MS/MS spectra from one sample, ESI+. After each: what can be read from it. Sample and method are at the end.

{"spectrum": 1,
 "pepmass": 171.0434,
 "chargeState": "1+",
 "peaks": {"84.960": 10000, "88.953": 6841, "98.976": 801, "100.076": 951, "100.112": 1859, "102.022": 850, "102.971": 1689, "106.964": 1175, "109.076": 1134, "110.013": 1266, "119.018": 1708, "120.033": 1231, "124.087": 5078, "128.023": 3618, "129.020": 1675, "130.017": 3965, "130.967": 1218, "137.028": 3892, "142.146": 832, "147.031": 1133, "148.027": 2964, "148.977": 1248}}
No formula scored well. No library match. Retention time: 0.2 min.

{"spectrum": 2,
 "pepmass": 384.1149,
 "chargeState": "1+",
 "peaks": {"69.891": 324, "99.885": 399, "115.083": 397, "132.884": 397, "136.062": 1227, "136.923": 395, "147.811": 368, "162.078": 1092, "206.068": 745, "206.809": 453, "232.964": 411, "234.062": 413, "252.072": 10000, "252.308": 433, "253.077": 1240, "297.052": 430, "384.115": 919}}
Likely S-N6-succinyladenosine, O=C(O)CC(Nc1ncnc2c1ncn2C1OC(CO)C(O)C1O)C(=O)O (C14H17N5O8, [M+H]+). This scan alone may not settle the call. Retention time: 0.7 min.
Peaks: 136.062 = C5H6N5+ protonated adenine | 162.078 = C7H8N5+ | 206.068 = C8H8N5O2+ | 384.115 = C14H18N5O8+ (precursor)
Candidates for C14H17N5O8 [M+H]+, with the chance of each: 87% S-N6-succinyladenosine, O=C(O)CC(Nc1ncnc2c1ncn2C1OC(CO)C(O)C1O)C(=O)O | 13% none of these

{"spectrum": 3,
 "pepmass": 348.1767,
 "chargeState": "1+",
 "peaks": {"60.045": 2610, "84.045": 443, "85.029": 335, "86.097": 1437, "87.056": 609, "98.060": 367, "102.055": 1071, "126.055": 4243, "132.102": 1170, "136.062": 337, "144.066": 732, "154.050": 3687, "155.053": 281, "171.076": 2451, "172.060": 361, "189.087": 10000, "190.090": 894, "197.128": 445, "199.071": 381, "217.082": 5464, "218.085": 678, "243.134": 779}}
Tentatively Ser-Glu-Ile, CCC(C)C(NC(=O)C(CCC(=O)O)NC(=O)C(N)CO)C(=O)O or a related isomer (C14H25N3O7, [M+H]+). Retention time: 0.9 min.
Peaks: 60.045 = C2H6NO+ | 84.045 = C4H6NO+ | 86.097 = C5H12N+ | 87.056 = C3H7N2O+ | 102.055 = C4H8NO2+ | 126.055 = C6H8NO2+ | 132.102 = C6H14NO2+ | 144.066 = C6H10NO3+ | 154.050 = C7H8NO3+ | 171.076 = C7H11N2O3+ | 189.087 = C7H13N2O4+ | 197.128 = C10H17N2O2+ | 217.082 = C8H13N2O5+ | 243.134 = C11H19N2O4+
Candidates for C14H25N3O7 [M+H]+, with the chance of each: 24% Ser-Glu-Leu, CC(C)CC(NC(=O)C(CCC(=O)O)NC(=O)C(N)CO)C(=O)O | 7% Ser-Glu-Ile, CCC(C)C(NC(=O)C(CCC(=O)O)NC(=O)C(N)CO)C(=O)O | 69% none of these

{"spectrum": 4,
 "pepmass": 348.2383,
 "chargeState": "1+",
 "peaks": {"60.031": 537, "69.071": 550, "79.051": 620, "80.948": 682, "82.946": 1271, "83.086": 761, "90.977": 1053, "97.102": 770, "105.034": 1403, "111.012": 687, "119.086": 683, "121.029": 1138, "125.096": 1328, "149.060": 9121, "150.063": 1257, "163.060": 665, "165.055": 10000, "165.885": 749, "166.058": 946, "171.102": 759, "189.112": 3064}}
Likely formula C17H30O6 ([M+NH4]+, ion C17H34NO6+). Retention time: 4.4 min.
Peaks: 69.071 = C5H9+ | 83.086 = C6H11+ | 97.102 = C7H13+ | 105.034 = C7H5O+ | 119.086 = C9H11+ | 121.029 = C7H5O2+ | 125.096 = C8H13O+ | 149.060 = C9H9O2+ | 163.060 = C6H11O5+ | 165.055 = C9H9O3+ | 171.102 = C9H15O3+ | 189.112 = C9H17O4+

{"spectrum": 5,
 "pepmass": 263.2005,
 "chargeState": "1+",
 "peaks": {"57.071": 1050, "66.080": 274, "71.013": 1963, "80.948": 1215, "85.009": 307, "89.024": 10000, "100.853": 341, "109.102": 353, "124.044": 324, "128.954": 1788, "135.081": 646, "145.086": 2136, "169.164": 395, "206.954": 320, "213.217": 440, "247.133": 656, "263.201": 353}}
The ion is C17H27O2+. This scan alone may not settle the call. Some main peaks are unassigned, so the spectrum may be mixed. Retention time: 4.5 min.

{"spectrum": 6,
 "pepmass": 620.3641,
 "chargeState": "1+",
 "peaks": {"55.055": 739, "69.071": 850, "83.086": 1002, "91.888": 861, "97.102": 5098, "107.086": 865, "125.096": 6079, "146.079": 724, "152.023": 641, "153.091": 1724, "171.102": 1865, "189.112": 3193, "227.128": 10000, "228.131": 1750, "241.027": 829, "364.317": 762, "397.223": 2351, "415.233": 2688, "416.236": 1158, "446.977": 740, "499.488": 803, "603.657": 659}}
Tentative composition C30H54NO12+. Retention time: 4.8 min.
Peaks: 55.055 = C4H7+ | 69.071 = C5H9+ | 83.086 = C6H11+ | 97.102 = C7H13+ | 107.086 = C8H11+ | 125.096 = C8H13O+ | 153.091 = C9H13O2+ | 171.102 = C9H15O3+ | 189.112 = C9H17O4+ | 227.128 = C12H19O4+ | 397.223 = C21H33O7+ | 415.233 = C21H35O8+

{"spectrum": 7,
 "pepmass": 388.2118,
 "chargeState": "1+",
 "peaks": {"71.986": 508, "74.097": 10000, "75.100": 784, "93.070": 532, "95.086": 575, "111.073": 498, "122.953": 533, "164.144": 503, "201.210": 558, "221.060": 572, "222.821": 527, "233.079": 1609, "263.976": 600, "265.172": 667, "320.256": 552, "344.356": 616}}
Fragments with one fitting formula: 164.144 C11H18N+, 95.086 C7H11+, 93.070 C7H9+. No formula scored well. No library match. Retention time: 5.1 min.

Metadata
Source: Homo sapiens
Mass spectrometer: Q Exactive
Study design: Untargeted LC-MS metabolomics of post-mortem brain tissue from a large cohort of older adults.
Material: brain tissue
Title: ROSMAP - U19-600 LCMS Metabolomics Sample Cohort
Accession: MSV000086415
